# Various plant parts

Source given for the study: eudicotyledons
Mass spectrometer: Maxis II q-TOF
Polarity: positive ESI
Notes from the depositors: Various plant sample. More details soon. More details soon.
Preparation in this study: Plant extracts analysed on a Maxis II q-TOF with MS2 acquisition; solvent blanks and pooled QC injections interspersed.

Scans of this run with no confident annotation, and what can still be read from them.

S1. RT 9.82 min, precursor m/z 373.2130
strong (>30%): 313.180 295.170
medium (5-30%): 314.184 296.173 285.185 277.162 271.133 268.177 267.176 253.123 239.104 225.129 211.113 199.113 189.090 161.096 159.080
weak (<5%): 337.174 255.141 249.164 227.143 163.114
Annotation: Formula candidates: C21H29N2O4+, score 0.40.

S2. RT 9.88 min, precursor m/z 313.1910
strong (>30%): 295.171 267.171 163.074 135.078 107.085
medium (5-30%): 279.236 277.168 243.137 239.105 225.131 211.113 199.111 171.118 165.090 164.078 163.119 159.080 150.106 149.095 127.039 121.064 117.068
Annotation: Precursor loses 2 H2O to 277.168.

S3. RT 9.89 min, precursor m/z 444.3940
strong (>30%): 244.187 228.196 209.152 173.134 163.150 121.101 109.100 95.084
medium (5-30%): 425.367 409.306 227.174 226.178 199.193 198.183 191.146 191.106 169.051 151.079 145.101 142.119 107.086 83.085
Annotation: Small ions: 107.086 C8H11+, 83.085 C6H11+.

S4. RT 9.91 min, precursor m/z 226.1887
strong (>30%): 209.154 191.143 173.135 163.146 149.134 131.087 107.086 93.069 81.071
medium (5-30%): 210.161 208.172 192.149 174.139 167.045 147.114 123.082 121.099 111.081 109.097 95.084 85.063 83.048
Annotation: Unassigned.

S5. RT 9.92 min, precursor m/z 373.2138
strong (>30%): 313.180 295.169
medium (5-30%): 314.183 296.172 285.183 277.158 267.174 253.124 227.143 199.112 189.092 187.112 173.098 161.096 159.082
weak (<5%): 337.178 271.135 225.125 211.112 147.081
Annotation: Precursor loses C6H6 to 295.169. Formula candidates: C18H33N2O4S+, score 0.10.

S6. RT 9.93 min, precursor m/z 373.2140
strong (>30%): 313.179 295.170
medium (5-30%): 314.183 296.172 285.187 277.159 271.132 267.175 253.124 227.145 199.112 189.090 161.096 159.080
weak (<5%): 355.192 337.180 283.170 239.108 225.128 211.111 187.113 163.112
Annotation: Precursor loses C6H6 to 295.170. Formula candidates: C21H29N2O4+, score 0.09.

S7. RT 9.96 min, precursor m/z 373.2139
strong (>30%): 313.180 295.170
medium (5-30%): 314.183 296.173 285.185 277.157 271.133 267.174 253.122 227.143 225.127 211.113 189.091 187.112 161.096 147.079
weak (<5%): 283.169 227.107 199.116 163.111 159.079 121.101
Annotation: Precursor loses C6H6 to 295.170. Formula candidates: C18H33N2O4S+, score 0.47.

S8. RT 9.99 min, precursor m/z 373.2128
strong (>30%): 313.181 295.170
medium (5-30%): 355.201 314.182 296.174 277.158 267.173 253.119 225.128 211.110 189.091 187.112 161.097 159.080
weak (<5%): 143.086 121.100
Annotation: Formula candidates: C18H33N2O4S+, score 0.11.

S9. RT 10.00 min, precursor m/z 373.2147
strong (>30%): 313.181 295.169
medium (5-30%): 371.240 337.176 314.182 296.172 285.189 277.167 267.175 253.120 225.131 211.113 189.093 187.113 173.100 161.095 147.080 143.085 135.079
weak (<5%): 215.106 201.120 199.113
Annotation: Precursor loses C6H6 to 295.169. Formula candidates: C18H33N2O4S+, score 0.18.

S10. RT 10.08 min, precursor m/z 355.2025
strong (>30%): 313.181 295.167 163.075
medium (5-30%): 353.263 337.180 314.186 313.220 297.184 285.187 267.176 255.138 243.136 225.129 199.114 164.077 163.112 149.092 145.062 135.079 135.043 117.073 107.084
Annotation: Formula candidates: C21H27N2O3+, score 0.34.

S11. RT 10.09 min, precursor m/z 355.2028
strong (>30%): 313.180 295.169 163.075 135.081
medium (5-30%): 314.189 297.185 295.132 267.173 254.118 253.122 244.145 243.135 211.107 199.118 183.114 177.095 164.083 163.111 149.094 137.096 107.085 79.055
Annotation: Small ions: 79.055 C6H7+. Formula candidates: C21H27N2O3+, score 0.23.

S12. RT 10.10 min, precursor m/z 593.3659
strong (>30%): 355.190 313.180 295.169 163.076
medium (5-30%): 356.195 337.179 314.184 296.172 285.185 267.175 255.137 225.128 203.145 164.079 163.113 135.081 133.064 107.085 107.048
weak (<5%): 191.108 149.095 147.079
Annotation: Formula candidates: C40H49O4+, score 0.09.

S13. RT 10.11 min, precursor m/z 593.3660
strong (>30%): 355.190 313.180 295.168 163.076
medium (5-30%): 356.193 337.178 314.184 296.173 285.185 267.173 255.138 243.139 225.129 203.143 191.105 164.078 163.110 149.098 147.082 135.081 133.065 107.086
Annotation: Formula candidates: C40H49O4+, score 0.09.

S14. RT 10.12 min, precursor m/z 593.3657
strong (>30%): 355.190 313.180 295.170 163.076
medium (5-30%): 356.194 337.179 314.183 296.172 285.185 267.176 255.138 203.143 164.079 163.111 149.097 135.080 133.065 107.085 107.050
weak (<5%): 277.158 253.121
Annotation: Formula candidates: C40H49O4+, score 0.09.

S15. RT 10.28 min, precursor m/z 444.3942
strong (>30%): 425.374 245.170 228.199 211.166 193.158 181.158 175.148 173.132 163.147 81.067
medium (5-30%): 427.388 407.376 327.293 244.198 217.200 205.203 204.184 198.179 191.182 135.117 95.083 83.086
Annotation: Small ions: 135.117 C10H15+, 83.086 C6H11+.

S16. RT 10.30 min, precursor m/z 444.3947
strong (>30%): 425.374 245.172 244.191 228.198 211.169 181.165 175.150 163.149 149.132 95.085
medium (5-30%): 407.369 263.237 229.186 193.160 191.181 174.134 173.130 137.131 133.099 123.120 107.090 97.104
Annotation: Small ions: 163.149 C12H19+.

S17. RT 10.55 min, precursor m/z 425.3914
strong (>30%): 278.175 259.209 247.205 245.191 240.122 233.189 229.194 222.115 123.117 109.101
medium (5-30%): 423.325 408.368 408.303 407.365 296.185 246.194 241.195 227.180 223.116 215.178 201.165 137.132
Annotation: Small ions: 123.117 C9H15+.

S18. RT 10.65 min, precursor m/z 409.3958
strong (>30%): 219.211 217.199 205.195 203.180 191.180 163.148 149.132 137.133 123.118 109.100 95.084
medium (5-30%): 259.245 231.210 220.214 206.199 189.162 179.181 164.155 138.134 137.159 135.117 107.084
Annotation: Small ions: 163.148 C12H19+, 137.133 C10H17+, 123.118 C9H15+.

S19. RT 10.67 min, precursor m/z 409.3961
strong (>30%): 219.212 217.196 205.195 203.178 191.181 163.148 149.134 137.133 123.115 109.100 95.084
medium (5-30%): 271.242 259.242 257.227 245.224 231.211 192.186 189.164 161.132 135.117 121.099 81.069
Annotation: Small ions: 137.133 C10H17+, 135.117 C10H15+.

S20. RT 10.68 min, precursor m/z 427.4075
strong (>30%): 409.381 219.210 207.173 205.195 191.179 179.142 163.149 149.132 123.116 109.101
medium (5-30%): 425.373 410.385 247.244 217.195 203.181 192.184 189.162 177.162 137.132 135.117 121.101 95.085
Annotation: Small ions: 163.149 C12H19+.

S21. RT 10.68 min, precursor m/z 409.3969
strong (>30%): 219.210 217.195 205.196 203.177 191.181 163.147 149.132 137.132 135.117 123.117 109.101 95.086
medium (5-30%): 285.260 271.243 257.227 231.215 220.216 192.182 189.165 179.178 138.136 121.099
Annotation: Small ions: 135.117 C10H15+, 123.117 C9H15+, 95.086 C7H11+.

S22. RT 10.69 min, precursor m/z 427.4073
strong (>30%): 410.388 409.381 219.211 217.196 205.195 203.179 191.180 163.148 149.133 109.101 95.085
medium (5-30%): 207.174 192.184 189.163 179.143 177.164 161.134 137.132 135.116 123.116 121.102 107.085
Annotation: Small ions: 149.133 C11H17+.
